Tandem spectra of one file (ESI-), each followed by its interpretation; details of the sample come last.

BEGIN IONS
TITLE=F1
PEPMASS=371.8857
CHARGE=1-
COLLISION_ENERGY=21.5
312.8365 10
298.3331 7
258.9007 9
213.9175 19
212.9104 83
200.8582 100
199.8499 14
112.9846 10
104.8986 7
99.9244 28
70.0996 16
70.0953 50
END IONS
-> Likely inorganic or metal-containing ion. (p = 0.80). tR 0.1 min.

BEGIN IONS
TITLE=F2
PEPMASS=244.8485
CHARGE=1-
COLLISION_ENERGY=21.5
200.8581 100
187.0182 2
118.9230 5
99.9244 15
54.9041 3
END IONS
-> Likely inorganic or metal-containing ion. This scan alone may not settle the call. (p = 0.78). tR 0.1 min.

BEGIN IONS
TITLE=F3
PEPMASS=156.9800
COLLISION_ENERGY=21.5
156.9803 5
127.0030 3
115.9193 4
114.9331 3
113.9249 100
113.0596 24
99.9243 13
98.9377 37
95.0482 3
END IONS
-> Likely inorganic or metal-containing ion. (p = 0.80) The spectrum may be mixed. tR 0.1 min.

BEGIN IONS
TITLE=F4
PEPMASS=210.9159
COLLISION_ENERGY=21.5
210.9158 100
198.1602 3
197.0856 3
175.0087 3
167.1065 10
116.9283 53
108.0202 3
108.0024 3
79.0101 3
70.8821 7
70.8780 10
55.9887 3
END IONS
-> Likely inorganic or metal-containing ion. (p = 0.80). tR 0.1 min.

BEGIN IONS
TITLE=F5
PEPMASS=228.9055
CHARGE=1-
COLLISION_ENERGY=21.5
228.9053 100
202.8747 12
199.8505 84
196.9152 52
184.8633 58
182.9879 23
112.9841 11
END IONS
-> Likely inorganic or metal-containing ion. (p = 0.80) The spectrum may be mixed. tR 0.1 min.

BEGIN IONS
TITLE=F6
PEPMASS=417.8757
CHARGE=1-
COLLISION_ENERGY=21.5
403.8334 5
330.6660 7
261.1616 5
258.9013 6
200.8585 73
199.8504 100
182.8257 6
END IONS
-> Likely inorganic or metal-containing ion. (p = 0.80). tR 0.1 min.

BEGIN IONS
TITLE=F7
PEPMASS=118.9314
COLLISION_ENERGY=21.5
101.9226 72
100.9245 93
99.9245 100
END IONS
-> Likely inorganic or metal-containing ion. (p = 0.80) The spectrum may be mixed. tR 0.1 min.

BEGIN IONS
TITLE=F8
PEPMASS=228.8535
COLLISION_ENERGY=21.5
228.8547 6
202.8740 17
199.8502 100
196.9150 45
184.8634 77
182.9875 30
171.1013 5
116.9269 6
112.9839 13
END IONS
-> Likely inorganic or metal-containing ion. (p = 0.80) The spectrum may be mixed. tR 0.1 min.

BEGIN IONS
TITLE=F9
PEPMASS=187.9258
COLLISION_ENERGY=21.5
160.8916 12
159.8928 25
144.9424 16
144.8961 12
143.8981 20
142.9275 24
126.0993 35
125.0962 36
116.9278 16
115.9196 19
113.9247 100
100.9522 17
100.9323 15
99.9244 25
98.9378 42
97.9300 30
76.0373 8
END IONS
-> Likely inorganic or metal-containing ion. (p = 0.80). tR 0.1 min.

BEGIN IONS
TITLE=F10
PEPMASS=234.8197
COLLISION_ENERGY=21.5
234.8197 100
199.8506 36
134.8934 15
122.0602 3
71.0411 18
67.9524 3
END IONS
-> Likely inorganic or metal-containing ion. (p = 0.80). tR 0.1 min.

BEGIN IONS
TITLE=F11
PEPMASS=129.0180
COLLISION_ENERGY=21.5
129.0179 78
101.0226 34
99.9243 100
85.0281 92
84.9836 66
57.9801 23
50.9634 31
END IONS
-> Likely inorganic or metal-containing ion. (p = 0.80) The spectrum may be mixed. tR 0.2 min.

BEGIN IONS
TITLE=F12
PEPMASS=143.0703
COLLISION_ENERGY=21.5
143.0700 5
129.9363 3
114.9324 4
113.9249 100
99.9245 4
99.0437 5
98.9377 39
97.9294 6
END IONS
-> Likely inorganic or metal-containing ion. (p = 0.80) The spectrum may be mixed. tR 0.2 min.

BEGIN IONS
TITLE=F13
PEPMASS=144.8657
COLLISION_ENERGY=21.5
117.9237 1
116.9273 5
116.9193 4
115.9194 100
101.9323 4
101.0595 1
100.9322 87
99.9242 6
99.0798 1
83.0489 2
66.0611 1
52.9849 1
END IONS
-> Likely inorganic or metal-containing ion. (p = 0.80) The spectrum may be mixed. tR 0.2 min.

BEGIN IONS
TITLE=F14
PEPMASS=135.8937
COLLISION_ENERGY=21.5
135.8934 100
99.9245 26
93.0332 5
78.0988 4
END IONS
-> Likely inorganic or metal-containing ion. This scan alone may not settle the call. (p = 0.78). tR 0.2 min.

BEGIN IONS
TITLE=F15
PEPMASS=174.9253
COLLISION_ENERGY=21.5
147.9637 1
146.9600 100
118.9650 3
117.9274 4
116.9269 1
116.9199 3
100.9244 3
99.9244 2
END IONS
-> Likely inorganic or metal-containing ion. (p = 0.80) The spectrum may be mixed. tR 0.2 min.

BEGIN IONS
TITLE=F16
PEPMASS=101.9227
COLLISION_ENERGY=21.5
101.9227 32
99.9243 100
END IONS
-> Likely inorganic or metal-containing ion. This scan alone may not settle the call. (p = 0.78) The spectrum may be mixed. tR 0.2 min.

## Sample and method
Sample origin: Solanum lycopersicum
Mass spectrometer: Thermo Q Exactive Plus Orbitrap
Preparation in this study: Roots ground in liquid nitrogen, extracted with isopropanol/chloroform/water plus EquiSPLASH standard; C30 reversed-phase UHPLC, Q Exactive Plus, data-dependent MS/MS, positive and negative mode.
Material: roots
Method: C30 reversed phase, negative mode
Treatment: hypoxia (48 h waterlogging)
Strain: Moneymaker
Extract: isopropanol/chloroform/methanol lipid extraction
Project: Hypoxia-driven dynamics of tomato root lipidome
